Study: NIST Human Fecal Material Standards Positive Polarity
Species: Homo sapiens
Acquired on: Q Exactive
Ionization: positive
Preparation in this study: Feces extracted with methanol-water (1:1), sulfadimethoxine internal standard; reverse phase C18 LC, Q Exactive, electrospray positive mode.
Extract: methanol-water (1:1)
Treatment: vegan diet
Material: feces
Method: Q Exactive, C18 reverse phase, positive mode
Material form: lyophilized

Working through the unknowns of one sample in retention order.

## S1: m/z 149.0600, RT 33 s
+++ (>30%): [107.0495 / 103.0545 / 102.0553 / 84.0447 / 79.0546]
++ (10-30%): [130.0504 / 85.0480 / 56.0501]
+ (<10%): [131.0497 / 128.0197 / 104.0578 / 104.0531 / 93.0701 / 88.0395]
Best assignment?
Likely formula C9H8O2 ([M+H]+, ion C9H9O2+). Much of the strong signal is not assigned to this ion.

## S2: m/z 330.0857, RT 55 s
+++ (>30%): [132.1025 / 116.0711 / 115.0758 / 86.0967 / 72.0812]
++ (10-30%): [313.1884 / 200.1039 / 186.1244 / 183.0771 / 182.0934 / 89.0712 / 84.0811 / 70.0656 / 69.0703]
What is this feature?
Small ions: 132.1025 C6H14NO2+, 116.0711 C5H10NO2+, 115.0758 C6H11O2+, 89.0712 C3H9N2O+, 86.0967 C5H12N+, 84.0811 C5H10N+, 72.0812 C4H10N+, 70.0656 C4H8N+, 69.0703 C5H9+. Commonly read as 86.0967 (leucine or isoleucine immonium), 84.0811 (lysine or pipecolate immonium), 70.0656 (proline immonium), though other structures fit. Tentative formulas, best first: C13H17ClN3O5+ (92% of fragment height). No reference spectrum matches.

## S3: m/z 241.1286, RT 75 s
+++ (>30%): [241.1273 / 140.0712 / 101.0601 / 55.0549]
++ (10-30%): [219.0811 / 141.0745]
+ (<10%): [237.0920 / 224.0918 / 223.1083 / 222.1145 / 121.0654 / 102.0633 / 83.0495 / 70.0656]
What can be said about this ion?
Small ions: 140.0712 C7H10NO2+, 70.0656 C4H8N+. Formula: undetermined. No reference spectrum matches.

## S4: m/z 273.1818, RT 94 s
+++ (>30%): [210.1132 [C11H16NO3+ (C2H9NO lost)]]
++ (10-30%): [273.1815 [C13H25N2O4+ precursor] / 228.1235 [C11H18NO4+ (C2H7N lost)] / 211.1165 / 196.0980 [C10H14NO3+ (C3H11NO lost)] / 162.0763 [C6H12NO4+] / 129.1028 [C6H13N2O+] / 86.0967 [C5H12N+]]
+ (<10%): [144.0661 [C6H10NO3+] / 128.0710 [C6H10NO2+] / 116.1073 [C6H14NO+] / 101.0600 [C5H9O2+] / 100.0760 [C5H10NO+] / 84.0811 [C5H10N+]]
Identity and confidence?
Ion formula probably C13H25N2O4+.

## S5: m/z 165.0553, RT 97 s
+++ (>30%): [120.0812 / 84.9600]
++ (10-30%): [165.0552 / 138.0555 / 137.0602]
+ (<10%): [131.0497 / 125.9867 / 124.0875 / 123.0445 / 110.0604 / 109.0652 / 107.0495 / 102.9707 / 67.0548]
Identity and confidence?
Neutral losses: CO to 137.0602. Small ions: 137.0602 C8H9O2+. Formula: undetermined. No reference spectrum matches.

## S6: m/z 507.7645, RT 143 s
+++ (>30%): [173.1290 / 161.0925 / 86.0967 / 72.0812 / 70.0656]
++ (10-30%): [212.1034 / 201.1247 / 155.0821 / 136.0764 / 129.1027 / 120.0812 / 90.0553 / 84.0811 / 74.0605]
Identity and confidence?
Small ions: 173.1290 C8H17N2O2+, 161.0925 C6H13N2O3+, 155.0821 C7H11N2O2+, 136.0764 C8H10NO+, 129.1027 C6H13N2O+, 120.0812 C8H10N+, 90.0553 C3H8NO2+, 86.0967 C5H12N+, 84.0811 C5H10N+, 74.0605 C3H8NO+, 72.0812 C4H10N+, 70.0656 C4H8N+. Commonly read as 136.0764 (tyrosine immonium), 120.0812 (phenylalanine immonium), 86.0967 (leucine or isoleucine immonium), though other structures fit. Formula: undetermined. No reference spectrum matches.

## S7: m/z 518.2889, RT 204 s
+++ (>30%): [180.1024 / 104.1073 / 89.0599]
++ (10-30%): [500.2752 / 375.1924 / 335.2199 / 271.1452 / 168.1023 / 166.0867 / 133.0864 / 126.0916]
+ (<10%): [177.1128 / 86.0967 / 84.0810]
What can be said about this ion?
Small ions: 133.0864 C6H13O3+, 126.0916 C7H12NO+, 104.1073 C5H14NO+, 89.0599 C4H9O2+, 86.0967 C5H12N+, 84.0810 C5H10N+. Commonly read as 133.0864 (polyethylene glycol unit), 104.1073 (choline), 89.0599 (polyethylene glycol unit), though other structures fit. Formula: undetermined. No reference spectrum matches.

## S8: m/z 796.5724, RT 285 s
+++ (>30%): [391.2857 [C24H39O4+] / 389.2694 [C24H37O4+] / 372.2629 / 371.2590 [C24H35O3+] / 325.2533 [C23H33O+]]
++ (10-30%): [390.2733 / 373.2739 [C24H37O3+] / 355.2642 [C24H35O2+] / 354.2523 / 353.2486 [C24H33O2+] / 326.2572 / 309.2589 [C23H33+]]
+ (<10%): [614.9319 / 337.2532 [C24H33O+]]
What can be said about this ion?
Ion formula probably C48H78NO8+.
Possible structures for C48H74O8 [M+NH4]+ (probability): CC(CCC(=O)O)C1CCC2C3CCC4CC(OC(=O)CCC(C)C5CCC6C7C(O)CC8CC(O)CCC8(C)C7CC(=O)C56C)CCC4(C)C3CC(=O)C12C (in silico): 0.13 | none of these: 0.87

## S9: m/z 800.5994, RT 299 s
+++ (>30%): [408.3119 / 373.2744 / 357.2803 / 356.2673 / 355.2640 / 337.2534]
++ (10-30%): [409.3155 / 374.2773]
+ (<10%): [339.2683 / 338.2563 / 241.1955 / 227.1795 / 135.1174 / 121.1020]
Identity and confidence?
Small ions: 135.1174 C10H15+, 121.1020 C9H13+. Formula: undetermined. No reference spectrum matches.

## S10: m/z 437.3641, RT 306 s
+++ (>30%): [327.2691 / 309.2584 / 199.1493 [C15H19+] / 109.1016 [C8H13+] / 95.0858 [C7H11+]]
++ (10-30%): [345.2796 / 328.2721 / 310.2617 / 201.1645 [C15H21+] / 193.0868 [C11H13O3+] / 161.1077 / 159.1170 [C12H15+] / 121.1017 [C9H13+] / 81.0702 [C6H9+]]
Annotation?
Likely formula C27H48O4 ([M+H]+, ion C27H49O4+). Likely class: Steroids and steroid derivatives.

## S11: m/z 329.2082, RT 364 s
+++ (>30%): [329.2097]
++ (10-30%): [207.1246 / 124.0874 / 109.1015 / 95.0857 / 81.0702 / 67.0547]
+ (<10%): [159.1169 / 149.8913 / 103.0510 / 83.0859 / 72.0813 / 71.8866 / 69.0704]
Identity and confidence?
Ion formula probably C19H30NaO3+. Another ion of the same compound would help confirm this.

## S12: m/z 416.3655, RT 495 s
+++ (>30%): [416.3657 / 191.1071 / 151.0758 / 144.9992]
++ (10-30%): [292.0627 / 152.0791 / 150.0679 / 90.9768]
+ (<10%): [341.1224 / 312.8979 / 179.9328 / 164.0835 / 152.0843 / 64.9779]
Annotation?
Small ions: 151.0758 C9H11O2+. Formula: undetermined. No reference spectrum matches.

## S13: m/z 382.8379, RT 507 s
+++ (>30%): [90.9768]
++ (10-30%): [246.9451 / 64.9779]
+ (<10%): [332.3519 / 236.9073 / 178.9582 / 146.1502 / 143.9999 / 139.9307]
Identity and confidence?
Reads as inorganic or metal-containing ion.
